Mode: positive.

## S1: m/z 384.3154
121.030 / 0.74 C7H5O2+
121.066 / 0.97 C8H9O+
122.069 / 0.54
133.087 / 0.63
165.093 / 1.00 C10H13O2+
166.096 / 0.52
209.120 / 0.20 C12H17O3+
210.123 / 0.21
227.130 / 0.47 C12H19O4+
234.196 / 0.22
271.157 / 0.49
272.160 / 0.84
278.221 / 0.20
289.089 / 0.25
Call: Likely formula C22H38O4 ([M+NH4]+, ion C22H42NO4+). Retention time: 17.6 min.

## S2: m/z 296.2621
95.087 / 0.21 C7H11+
109.102 / 0.21 C8H13+
121.102 / 0.17 C9H13+
123.118 / 0.11 C9H15+
127.113 / 0.18 C8H15O+
135.118 / 0.23 C10H15+
149.134 / 0.12 C11H17+
153.129 / 0.22 C10H17O+
233.229 / 0.26 C17H29+ (CH5NO2 lost)
243.213 / 0.16 C18H27+ (2 H2O + NH3 lost)
251.240 / 0.11 C17H31O+ (CH3NO lost)
261.224 / 0.35 C18H29O+ (H2O + NH3 lost)
279.235 / 1.00 C18H31O2+ (NH3 lost)
296.261 / 0.24 C18H34NO2+ (precursor)
Call: Best ion formula, uncertain: C18H34NO2+. Retention time: 17.9 min.

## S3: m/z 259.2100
105.071 / 0.16 C8H9+
117.011 / 0.53
143.087 / 0.22 C11H11+
147.022 / 0.34
159.119 / 0.52 C12H15+
161.134 / 0.12 C12H17+ (C6H10O lost)
165.033 / 0.22
171.119 / 0.13 C13H15+ (C5H12O lost)
173.134 / 0.42 C13H17+ (C5H10O lost)
185.134 / 0.20 C14H17+ (C4H10O lost)
199.150 / 0.16 C15H19+ (C3H8O lost)
229.005 / 1.00
241.198 / 0.37 C18H25+ (H2O lost)
259.209 / 1.00 C18H27O+ (precursor)
Call: Best ion formula, uncertain: C18H27O+. Retention time: 18.1 min.

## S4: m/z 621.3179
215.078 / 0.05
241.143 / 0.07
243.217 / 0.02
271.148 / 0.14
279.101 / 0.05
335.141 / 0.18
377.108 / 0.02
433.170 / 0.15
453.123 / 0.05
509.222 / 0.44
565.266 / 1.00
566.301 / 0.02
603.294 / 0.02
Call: Composition C33H51O7P2+; not identified further. A better scan would help confirm this. Retention time: 18.2 min.

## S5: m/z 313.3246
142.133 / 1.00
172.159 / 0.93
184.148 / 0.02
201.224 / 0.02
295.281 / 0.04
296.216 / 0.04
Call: Composition C19H41N2O+; not identified further. A better scan would help confirm this. Retention time: 18.6 min.

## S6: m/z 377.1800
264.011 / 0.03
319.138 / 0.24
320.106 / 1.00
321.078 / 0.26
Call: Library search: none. Formula candidates: C24H25O4+ (65% of fragment height). Retention time: 18.6 min.

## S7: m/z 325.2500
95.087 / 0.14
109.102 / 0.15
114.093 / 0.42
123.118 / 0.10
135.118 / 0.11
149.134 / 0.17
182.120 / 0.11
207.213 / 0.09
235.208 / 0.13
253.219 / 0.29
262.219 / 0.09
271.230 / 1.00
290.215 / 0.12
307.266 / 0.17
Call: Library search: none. Formula candidates: C18H33N2O3+ (95% of fragment height). Neutral losses: H2O + NH3 to 290.215. Retention time: 19.2 min.

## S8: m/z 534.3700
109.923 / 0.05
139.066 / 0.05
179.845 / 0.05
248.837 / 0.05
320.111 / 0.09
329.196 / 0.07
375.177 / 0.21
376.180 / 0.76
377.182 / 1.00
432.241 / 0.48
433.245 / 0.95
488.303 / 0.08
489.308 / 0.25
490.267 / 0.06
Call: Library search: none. Formula candidates: C27H52NO9+ (76% of fragment height). Retention time: 19.8 min.

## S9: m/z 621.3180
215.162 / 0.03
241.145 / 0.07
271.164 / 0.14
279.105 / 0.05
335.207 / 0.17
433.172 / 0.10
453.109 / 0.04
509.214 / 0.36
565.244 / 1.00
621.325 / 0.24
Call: Composition C33H51O7P2+; not identified further. A better scan would help confirm this. Retention time: 19.9 min.

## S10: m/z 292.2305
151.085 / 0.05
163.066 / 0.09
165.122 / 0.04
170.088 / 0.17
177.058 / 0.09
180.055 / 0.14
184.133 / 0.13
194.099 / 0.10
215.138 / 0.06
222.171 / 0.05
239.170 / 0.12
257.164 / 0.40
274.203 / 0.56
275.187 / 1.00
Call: Composition C18H30NO2+; not identified further. A better scan would help confirm this. Some main peaks are unassigned, so the spectrum may be mixed. Retention time: 20.1 min.

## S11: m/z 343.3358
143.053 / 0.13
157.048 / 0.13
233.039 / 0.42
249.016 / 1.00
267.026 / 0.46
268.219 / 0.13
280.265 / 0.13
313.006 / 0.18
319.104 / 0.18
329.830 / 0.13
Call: Best ion formula, uncertain: C20H43N2O2+. A better scan would help confirm this. Retention time: 20.3 min.

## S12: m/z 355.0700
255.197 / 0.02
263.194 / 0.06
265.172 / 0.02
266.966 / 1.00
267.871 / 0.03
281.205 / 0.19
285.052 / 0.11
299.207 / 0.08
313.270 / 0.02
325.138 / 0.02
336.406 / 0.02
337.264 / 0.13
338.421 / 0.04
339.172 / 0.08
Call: Likely siloxane background ion. A better scan would help confirm this. Retention time: 20.3 min.

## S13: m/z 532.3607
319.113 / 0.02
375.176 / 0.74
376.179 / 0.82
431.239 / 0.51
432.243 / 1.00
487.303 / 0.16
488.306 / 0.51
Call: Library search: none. Formula candidates: C31H50NO6+ (84% of fragment height). Neutral losses: C2H7N to 487.303. Retention time: 20.4 min.

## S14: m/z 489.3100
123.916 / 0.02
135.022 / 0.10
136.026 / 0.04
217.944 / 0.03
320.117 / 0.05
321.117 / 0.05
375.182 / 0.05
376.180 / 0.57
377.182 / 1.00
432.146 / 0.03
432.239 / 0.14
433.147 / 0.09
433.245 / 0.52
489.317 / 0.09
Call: Best ion formula, uncertain: C29H44O4P+. The selected precursor is its M+2 isotope peak. Retention time: 20.5 min.

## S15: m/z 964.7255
115.077 / 0.18 C6H11O2+
117.092 / 1.00 C6H13O2+
133.024 / 0.06
175.134 / 0.23 C9H19O3+
212.984 / 0.06
232.818 / 0.07
239.193 / 0.07
239.272 / 0.06
251.717 / 0.06
399.400 / 0.07 C29H51+
485.428 / 0.06 C29H57O5+
489.333 / 0.07
632.697 / 0.06
943.424 / 0.07
Call: [M+NH4]+ of C48H98O17; best candidate, uncertain: CC(O)COC(C)COC(C)COC(C)COC(C)COC(C)COC(C)COC(C)COC(C)COC(C)COC(C)COC(C)COC(C)COC(C)COC(C)COC(C)CO. Likely class: Organooxygen compounds. A better scan would help confirm this. Retention time: 20.6 min.
Structure candidates for C48H98O17 [M+NH4]+, most likely first: CC(O)COC(C)COC(C)COC(C)COC(C)COC(C)COC(C)COC(C)COC(C)COC(C)COC(C)COC(C)COC(C)COC(C)COC(C)COC(C)CO (69%) | none of these (31%)

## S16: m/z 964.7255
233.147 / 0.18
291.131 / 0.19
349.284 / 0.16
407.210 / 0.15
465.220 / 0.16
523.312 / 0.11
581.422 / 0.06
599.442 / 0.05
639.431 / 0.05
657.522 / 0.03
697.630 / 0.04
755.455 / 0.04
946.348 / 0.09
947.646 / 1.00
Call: Composition C48H102NO17+; not identified further. A better scan would help confirm this. Some main peaks are unassigned, so the spectrum may be mixed. Retention time: 20.6 min.

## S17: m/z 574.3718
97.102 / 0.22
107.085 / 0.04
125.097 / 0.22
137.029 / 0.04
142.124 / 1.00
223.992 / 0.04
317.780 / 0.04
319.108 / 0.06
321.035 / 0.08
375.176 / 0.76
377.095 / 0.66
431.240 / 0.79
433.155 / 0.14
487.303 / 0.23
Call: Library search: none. Formula candidates: C40H48NO2+ (62% of fragment height). Low-mass fragments fit 97.102 C7H13+. Retention time: 20.6 min.

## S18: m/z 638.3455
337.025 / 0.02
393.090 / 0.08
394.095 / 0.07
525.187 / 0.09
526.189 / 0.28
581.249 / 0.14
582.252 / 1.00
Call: Best ion formula, uncertain: C33H54NO7P2+. Another ion of the same compound would help confirm this. Some main peaks are unassigned, so the spectrum may be mixed. Retention time: 20.8 min.

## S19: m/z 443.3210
177.166 / 0.09 C13H21+
187.150 / 0.12 C14H19+
189.166 / 0.08 C14H21+
203.182 / 0.07 C15H23+
235.172 / 0.08 C15H23O2+
249.188 / 0.11 C16H25O2+
259.172 / 0.07 C17H23O2+
309.261 / 0.12 C23H33+
327.236 / 0.14 C22H31O2+
355.267 / 0.20 C24H35O2+ (C4H8O2 lost)
379.303 / 0.09 C27H39O+ (CH2O2 + H2O lost)
397.314 / 1.00 C27H41O2+ (CH2O2 lost)
425.310 / 0.31 C28H41O3+ (H2O lost)
443.321 / 0.79 C28H43O4+ (precursor)
Call: Likely formula C28H42O4 ([M+H]+, ion C28H43O4+). Retention time: 20.8 min.

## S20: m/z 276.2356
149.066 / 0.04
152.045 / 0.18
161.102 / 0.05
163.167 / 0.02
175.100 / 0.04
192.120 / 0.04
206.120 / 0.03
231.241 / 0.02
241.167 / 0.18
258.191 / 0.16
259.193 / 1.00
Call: Best ion formula, uncertain: C18H30NO+. A better scan would help confirm this. Retention time: 20.9 min.

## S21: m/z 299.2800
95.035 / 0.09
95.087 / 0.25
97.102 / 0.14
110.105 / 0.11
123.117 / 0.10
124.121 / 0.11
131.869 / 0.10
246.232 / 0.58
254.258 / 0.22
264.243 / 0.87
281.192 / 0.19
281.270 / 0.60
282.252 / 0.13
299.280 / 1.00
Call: Best ion formula, uncertain: C18H36NO2+. The selected precursor is its M+1 isotope peak. Retention time: 20.9 min.

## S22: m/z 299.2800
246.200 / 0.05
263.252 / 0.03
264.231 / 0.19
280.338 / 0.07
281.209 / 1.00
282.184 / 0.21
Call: Best ion formula, uncertain: C18H36NO2+. The selected precursor is its M+1 isotope peak. Retention time: 20.9 min.

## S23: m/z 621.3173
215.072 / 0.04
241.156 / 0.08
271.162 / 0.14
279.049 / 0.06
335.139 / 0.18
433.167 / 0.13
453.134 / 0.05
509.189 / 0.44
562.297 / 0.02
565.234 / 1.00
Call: Composition C33H51O7P2+; not identified further. A better scan would help confirm this. Retention time: 21.0 min.

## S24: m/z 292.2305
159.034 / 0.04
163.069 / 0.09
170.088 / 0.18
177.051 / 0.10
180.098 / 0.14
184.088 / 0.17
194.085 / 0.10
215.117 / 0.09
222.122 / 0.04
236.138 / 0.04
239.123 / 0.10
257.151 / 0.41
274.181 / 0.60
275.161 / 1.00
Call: Composition C18H30NO2+; not identified further. A better scan would help confirm this. Some main peaks are unassigned, so the spectrum may be mixed. Retention time: 21.1 min.

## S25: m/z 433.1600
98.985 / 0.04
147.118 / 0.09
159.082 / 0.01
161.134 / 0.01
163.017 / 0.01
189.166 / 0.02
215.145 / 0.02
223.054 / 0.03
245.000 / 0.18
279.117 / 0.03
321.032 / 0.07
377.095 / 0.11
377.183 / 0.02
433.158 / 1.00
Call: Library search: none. Formula candidates: C26H26O4P+ (100% of fragment height). If right, neutral C26H25O4P, [M+H]+. If C26H26O4P+: main product ions: 377.095 C22H18O4P+, 321.032 C18H10O4P+, 215.145 C15H19O+, 163.017 C5H8O4P+, 161.134 C12H17+, 159.082 C11H11O+, 147.118 C11H15+, 98.985 H4O4P+. Neutral losses: C4H8 to 377.095. Retention time: 21.1 min.

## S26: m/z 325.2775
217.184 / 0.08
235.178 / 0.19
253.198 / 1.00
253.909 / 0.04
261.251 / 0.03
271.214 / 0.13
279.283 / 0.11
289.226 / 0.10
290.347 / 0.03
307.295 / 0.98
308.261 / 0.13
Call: Composition C20H37O3+; not identified further. A better scan would help confirm this. Some main peaks are unassigned, so the spectrum may be mixed. Retention time: 21.4 min.

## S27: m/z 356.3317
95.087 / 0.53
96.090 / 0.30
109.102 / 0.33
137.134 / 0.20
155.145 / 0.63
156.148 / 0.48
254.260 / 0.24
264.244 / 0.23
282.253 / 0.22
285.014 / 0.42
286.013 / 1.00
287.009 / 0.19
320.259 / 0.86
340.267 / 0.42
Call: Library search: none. Formula: undetermined. Retention time: 21.4 min.

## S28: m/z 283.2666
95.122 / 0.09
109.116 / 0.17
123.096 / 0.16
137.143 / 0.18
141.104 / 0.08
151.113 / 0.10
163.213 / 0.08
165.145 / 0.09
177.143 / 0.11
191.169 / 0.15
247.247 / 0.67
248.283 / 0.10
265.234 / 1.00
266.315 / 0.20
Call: Composition C18H35O2+; not identified further. A better scan would help confirm this. Some main peaks are unassigned, so the spectrum may be mixed. Retention time: 21.7 min.

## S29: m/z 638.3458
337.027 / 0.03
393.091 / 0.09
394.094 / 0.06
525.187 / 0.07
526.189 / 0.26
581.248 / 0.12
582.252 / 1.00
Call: Composition C31H54NNaO9P+; not identified further. Another ion of the same compound would help confirm this. Some main peaks are unassigned, so the spectrum may be mixed. Retention time: 21.7 min.

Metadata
Source: Mus musculus
Acquired on: LTQ Orbitrap Velos
Study design: Lipidomics of mouse dendritic cells infected with wild-type West Nile virus (NY strain), compared with mock-inoculated and untreated cells. Cells were sampled over a time course from 0 to 24 hours with two biological replicates per condition.
Preparation in this study: Lipid extraction from about 2x10^5 dendritic cells; LC-MS in positive ion mode on an LTQ Orbitrap Velos.
Sample metadata: material: dendritic cells; treatment: West Nile virus wild type (WNV-NY); time: 12 h; method: lipidomics, positive mode, LTQ Orbitrap Velos
Study: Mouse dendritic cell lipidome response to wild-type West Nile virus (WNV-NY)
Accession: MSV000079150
